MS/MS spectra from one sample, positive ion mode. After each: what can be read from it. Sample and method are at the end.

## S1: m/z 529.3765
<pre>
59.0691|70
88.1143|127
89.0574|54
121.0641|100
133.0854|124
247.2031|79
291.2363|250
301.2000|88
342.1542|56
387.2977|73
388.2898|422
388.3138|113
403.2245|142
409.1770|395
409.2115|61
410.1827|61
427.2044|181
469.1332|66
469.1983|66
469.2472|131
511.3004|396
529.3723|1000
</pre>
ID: Tentative composition C29H53O8+. This ion alone may not settle the call. RT 1.5 min.

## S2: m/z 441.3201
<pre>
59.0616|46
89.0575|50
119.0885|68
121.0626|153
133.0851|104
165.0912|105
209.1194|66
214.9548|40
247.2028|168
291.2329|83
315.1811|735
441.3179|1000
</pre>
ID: C25H45O6+; most likely C25H44O6 as [M+H]+. No structure assigned. Likely class: Benzene and substituted derivatives. A better scan would help confirm this. Estimated probability 0.92. RT 1.5 min.
Structure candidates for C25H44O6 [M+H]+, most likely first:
  CCCCCCC(C)(C)c1ccc(OCCOCCOCCOCCOCCO)cc1, p=21%
  CCCCCCCCCc1ccc(OCCOCCOCCOCCOCCO)cc1, p=20%
  other, p=59%

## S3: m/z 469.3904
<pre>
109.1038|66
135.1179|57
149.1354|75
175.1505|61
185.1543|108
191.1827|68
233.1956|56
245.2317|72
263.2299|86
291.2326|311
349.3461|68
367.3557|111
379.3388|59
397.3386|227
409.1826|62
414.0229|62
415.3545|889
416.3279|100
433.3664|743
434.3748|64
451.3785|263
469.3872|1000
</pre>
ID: C28H53O5+; most likely C28H52O5 as [M+H]+. No structure assigned. Estimated probability 0.82. RT 1.5 min.

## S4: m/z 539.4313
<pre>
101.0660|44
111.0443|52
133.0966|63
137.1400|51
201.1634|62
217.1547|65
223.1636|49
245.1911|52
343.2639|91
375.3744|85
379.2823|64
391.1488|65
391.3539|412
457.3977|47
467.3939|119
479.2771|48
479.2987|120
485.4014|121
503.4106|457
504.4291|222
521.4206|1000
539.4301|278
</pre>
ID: Neutral losses: H2O to 521.4206, 2 H2O to 503.4106, 3 H2O to 485.4014. By mass alone: 133.0966 C5H13N2O2+. RT 1.5 min.

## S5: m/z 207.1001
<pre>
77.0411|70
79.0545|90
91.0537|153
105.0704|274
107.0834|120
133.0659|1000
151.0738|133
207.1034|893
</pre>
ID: Tentative composition C12H15O3+. A better scan would help confirm this. Estimated probability 0.88. RT 1.6 min.

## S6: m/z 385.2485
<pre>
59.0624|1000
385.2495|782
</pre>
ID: Tentative composition C20H37N2O3S+. A better scan would help confirm this. Much of the strong signal is not assigned to this ion. RT 1.6 min.

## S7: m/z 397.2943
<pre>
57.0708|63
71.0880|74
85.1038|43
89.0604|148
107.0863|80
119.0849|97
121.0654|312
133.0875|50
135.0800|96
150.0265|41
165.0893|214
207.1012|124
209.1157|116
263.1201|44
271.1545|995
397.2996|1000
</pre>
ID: By mass alone: 121.0654 C8H9O+, 107.0863 C8H11+, 89.0604 C4H9O2+, 57.0708 C4H9+. RT 1.6 min.

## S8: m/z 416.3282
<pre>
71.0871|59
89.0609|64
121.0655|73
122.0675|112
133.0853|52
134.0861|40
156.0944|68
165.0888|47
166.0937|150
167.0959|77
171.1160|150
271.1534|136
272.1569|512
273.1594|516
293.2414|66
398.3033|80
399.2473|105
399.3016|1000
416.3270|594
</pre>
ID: Tentative composition C23H44NO5+. The selected precursor is its M+2 isotope peak. RT 1.6 min.

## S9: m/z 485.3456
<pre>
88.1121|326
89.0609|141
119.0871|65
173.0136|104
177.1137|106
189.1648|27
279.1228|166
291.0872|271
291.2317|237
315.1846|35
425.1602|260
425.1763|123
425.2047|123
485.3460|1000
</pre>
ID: Tentative composition C27H49O7+. A better scan would help confirm this. RT 1.6 min.

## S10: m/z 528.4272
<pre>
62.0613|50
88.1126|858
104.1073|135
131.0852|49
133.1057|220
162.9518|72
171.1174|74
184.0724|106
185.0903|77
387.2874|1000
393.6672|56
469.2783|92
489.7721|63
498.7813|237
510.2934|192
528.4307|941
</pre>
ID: By mass alone: 171.1174 C13H15+, 104.1073 C5H14NO+, 88.1126 C5H14N+. RT 1.6 min.

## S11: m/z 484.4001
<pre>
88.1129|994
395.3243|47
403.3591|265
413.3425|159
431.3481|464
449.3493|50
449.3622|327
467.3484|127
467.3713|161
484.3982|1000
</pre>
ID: Tentative composition C28H54NO5+. A better scan would help confirm this. Estimated probability 0.74. RT 1.6 min.

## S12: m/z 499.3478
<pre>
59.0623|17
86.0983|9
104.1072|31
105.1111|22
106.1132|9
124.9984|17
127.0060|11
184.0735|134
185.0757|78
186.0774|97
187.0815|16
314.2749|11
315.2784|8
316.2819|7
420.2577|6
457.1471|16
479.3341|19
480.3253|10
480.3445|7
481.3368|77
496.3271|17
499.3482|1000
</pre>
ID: Formula candidates: C23H52N2O7P+, score 0.16. Neutral losses: H2O to 481.3368. By mass alone: 104.1072 C5H14NO+. RT 1.6 min.

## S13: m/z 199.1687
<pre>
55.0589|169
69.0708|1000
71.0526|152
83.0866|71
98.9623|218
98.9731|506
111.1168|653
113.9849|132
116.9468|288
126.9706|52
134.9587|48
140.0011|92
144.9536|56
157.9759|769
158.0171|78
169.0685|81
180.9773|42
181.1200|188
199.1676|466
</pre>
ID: Tentative composition C12H23O2+. The call may need more than this one scan. RT 1.6 min.

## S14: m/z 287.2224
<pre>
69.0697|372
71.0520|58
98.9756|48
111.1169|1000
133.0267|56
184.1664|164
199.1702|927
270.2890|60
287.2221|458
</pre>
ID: [M+H]+ of C16H30O4, probably 2,2,4-Trimethyl-1,3-pentadienol diisobutyrate, CC(C)C(=O)OCC(C)(C)C(OC(=O)C(C)C)C(C)C. Estimated probability 0.87. RT 1.6 min.
Structure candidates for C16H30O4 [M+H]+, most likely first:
  2,2,4-Trimethyl-1,3-pentadienol diisobutyrate, CC(C)C(=O)OCC(C)(C)C(OC(=O)C(C)C)C(C)C, p=87%
  other, p=13%

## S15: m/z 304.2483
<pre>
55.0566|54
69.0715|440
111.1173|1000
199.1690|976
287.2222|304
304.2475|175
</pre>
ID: [M+NH4]+ of C16H30O4, probably 2,2,4-Trimethyl-1,3-pentadienol diisobutyrate, CC(C)C(=O)OCC(C)(C)C(OC(=O)C(C)C)C(C)C. Likely class: Carboxylic acids and derivatives. Estimated probability 0.89. RT 1.7 min.
Structure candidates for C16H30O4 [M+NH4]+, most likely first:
  2,2,4-Trimethyl-1,3-pentadienol diisobutyrate, CC(C)C(=O)OCC(C)(C)C(OC(=O)C(C)C)C(C)C, p=89%
  other, p=11%

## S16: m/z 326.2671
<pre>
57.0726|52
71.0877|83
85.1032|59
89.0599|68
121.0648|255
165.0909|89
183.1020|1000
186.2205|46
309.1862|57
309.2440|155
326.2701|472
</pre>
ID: Tentative composition C19H36NO3+. Estimated probability 0.59. RT 1.8 min.
Structure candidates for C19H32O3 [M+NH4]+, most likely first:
  2-[2-[4-(2-methyloctan-2-yl)phenoxy]ethoxy]ethanol, CCCCCCC(C)(C)c1ccc(OCCOCCO)cc1, p=27%
  other, p=73%

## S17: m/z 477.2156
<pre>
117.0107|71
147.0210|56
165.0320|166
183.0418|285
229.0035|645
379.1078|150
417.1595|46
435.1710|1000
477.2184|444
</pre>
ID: Tentative composition C22H39O7P2+. Likely class: Benzene and substituted derivatives. Estimated probability 0.74. RT 1.8 min.

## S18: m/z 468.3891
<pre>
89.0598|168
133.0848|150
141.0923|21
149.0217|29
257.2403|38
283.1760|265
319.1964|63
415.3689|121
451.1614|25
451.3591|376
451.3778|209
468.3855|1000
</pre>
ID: By mass alone: 141.0923 C8H13O2+, 89.0598 C4H9O2+. RT 1.8 min.

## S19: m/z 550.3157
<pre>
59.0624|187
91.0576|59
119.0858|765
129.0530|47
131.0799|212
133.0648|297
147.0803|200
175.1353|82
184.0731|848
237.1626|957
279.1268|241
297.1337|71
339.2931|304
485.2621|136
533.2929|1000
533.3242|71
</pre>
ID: Neutral losses: NH3 to 533.2929. By mass alone: 119.0858 C9H11+. RT 1.8 min.

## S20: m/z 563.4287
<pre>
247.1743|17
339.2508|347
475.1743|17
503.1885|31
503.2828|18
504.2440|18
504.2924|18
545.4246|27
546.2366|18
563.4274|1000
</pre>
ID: Tentative composition C32H60NaO6+. This ion alone may not settle the call. Estimated probability 0.86. RT 1.8 min.

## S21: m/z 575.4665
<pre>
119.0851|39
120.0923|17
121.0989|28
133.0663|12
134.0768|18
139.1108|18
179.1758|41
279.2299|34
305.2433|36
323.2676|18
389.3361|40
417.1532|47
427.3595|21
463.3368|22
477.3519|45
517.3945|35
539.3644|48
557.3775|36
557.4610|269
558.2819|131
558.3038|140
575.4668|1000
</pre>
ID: Tentative composition C36H63O5+. RT 1.8 min.

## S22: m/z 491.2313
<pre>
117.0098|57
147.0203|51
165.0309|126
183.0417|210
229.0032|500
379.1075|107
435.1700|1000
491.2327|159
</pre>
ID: Tentative composition C23H41O7P2+. Likely class: Benzene and substituted derivatives. Estimated probability 0.59. RT 1.9 min.

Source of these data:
Source: Homo sapiens
Study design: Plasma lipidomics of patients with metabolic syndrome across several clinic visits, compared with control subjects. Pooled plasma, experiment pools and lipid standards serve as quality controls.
Clinical group: metabolic syndrome
Material: plasma
Time: visit 1
Title: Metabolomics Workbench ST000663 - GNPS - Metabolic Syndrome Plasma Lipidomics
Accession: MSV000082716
